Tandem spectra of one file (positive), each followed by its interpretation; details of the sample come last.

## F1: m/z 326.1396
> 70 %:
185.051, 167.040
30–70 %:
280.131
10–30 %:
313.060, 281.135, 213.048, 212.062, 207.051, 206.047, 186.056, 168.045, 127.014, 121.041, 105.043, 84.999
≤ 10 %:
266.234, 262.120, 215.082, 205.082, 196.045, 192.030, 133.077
Likely formula C19H19NO4 ([M+H]+, ion C19H20NO4+). Some main peaks are unassigned, so the spectrum may be mixed. RT 4.6 min.

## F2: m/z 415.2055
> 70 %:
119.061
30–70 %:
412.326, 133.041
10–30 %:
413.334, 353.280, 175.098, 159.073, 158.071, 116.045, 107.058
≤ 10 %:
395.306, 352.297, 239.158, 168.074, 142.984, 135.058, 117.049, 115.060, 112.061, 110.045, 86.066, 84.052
By mass alone: 158.071 C9H8N3+, 119.061 C7H7N2+. RT 4.6 min.

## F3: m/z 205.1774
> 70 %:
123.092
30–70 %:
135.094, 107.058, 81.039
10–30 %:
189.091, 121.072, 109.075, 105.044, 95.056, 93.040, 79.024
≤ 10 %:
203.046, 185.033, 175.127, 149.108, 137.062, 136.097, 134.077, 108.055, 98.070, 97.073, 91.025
Not annotated. RT 5.0 min.

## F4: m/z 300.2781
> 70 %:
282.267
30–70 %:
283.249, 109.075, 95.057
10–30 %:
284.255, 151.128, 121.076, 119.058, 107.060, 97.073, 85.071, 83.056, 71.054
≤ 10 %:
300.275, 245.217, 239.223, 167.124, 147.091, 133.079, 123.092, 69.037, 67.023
Losses from the precursor: H2O to 282.267. RT 5.7 min.

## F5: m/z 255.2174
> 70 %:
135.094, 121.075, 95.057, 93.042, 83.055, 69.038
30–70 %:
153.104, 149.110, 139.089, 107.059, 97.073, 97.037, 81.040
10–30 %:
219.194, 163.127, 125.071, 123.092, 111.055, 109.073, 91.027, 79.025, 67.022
By mass alone: 125.071 C6H9N2O+, 123.092 C7H11N2+, 111.055 C5H7N2O+. RT 5.9 min.

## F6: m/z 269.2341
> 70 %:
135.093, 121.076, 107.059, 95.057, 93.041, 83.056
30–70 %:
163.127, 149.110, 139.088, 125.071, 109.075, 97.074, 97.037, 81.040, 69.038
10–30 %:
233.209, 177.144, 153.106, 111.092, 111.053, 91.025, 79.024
By mass alone: 111.092 C6H11N2+. RT 6.1 min.

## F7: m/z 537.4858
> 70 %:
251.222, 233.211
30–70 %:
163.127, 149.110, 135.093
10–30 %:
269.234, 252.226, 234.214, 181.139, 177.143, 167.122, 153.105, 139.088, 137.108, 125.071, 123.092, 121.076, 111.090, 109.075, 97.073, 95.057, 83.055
By mass alone: 125.071 C6H9N2O+, 123.092 C7H11N2+, 121.076 C7H9N2+. RT 6.1 min.

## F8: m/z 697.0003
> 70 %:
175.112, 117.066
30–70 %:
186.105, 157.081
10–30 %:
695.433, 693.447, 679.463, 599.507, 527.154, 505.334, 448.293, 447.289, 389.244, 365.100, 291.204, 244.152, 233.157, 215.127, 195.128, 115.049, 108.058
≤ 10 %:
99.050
By mass alone: 117.066 C4H9N2O2+, 115.049 C4H7N2O2+. RT 6.6 min.

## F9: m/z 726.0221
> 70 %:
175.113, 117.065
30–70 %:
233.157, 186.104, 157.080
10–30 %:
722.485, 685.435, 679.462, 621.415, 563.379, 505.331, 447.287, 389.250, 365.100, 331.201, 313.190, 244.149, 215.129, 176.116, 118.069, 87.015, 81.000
By mass alone: 117.065 C4H9N2O2+. RT 6.7 min.

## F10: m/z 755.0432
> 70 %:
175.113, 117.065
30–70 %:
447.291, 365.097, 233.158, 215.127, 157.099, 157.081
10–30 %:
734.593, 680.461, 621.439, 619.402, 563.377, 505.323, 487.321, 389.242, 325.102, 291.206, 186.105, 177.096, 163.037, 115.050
By mass alone: 117.065 C4H9N2O2+, 115.050 C4H7N2O2+. RT 6.9 min.

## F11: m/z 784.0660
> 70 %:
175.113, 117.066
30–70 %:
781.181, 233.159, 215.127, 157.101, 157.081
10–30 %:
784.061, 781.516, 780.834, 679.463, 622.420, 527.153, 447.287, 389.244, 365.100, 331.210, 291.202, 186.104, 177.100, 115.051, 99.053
By mass alone: 157.101 C12H13+, 117.066 C4H9N2O2+. RT 7.0 min.

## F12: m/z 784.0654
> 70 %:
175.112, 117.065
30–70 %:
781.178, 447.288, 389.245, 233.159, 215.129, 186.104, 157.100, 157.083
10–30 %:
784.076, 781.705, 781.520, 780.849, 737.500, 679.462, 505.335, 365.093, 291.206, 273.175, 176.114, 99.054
By mass alone: 157.100 C12H13+, 117.065 C4H9N2O2+. RT 7.0 min.

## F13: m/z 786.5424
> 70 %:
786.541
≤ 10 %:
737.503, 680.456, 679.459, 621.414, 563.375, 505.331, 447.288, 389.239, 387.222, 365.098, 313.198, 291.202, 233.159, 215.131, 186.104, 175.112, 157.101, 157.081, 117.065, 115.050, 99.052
By mass alone: 157.101 C12H13+, 115.050 C4H7N2O2+. RT 7.0 min.

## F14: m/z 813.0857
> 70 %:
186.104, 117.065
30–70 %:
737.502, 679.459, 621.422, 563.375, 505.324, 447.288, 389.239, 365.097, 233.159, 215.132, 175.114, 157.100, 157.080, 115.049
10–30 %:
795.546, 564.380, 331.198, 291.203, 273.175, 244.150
By mass alone: 157.100 C12H13+, 117.065 C4H9N2O2+, 115.049 C4H7N2O2+. RT 7.2 min.

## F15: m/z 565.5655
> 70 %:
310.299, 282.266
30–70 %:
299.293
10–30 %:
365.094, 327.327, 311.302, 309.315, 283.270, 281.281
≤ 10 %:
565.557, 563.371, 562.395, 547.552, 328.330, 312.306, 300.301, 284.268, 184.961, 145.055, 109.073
Formula candidates: C36H73N2O2+ (51% of fragment height). RT 7.3 min.

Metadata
Source: Amycolatopsis sp. AA4
Instrument: impact HD
Extract: 50% methanol in water
Strain: AA4
Medium: ISP2 agar
Method: C18 reversed phase, positive ESI, Q-TOF (impact HD)
Time: 4 days
Genome: CP024894
Dataset: Amycolatopsis sp AA4 - small dataset
